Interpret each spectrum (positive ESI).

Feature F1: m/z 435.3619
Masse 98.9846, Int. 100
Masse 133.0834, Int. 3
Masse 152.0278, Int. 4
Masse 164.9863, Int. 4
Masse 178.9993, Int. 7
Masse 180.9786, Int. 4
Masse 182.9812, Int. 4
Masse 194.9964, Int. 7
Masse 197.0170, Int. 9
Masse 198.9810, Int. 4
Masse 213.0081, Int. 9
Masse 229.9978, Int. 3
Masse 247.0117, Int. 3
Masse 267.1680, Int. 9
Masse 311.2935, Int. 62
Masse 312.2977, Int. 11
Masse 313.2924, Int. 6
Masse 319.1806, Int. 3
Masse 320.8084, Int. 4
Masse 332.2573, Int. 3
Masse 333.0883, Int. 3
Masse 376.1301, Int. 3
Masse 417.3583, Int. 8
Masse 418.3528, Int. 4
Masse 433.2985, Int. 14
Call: Tentative composition C24H52O4P+. Observed at 497 s.
Fragment ions: 98.9846 = H4O4P+
Possible structures for C24H51O4P [M+H]+ (probability): didodecyl hydrogen phosphate, CCCCCCCCCCCCOP(=O)(O)OCCCCCCCCCCCC 0.49; not listed 0.51

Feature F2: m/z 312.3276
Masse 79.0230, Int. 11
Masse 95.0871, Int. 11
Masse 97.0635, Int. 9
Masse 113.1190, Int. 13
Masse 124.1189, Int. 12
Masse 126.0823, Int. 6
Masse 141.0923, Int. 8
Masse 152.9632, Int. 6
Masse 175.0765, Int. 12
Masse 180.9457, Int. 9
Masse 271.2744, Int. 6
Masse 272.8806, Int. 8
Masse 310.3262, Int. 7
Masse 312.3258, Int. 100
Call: Tentative composition C20H42NO+. This scan alone may not settle the call. Observed at 498 s.

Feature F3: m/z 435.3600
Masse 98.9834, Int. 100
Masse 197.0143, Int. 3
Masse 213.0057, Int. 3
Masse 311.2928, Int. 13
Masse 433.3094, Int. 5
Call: Tentatively Tris(2-ethylhexyl)phosphate, CCCCC(CC)COP(=O)(OCC(CC)CCCC)OCC(CC)CCCC (C24H51O4P, [M+H]+). Class: Organic phosphoric acids and derivatives. This scan alone may not settle the call. Observed at 498 s.
Fragment ions: 98.9834 = H4O4P+
Possible structures for C24H51O4P [M+H]+ (probability): Tris(2-ethylhexyl)phosphate, CCCCC(CC)COP(=O)(OCC(CC)CCCC)OCC(CC)CCCC 0.53; trioctyl phosphate, CCCCCCCCOP(=O)(OCCCCCCCC)OCCCCCCCC 0.06; not listed 0.41

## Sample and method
Sample origin: Homo sapiens
Instrument: maXis
Study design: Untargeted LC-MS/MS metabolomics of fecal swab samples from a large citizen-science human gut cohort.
Clinical group: healthy
Material: feces
Extract: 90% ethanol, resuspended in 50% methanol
Dataset: AmericanGut3K dataset
Accession: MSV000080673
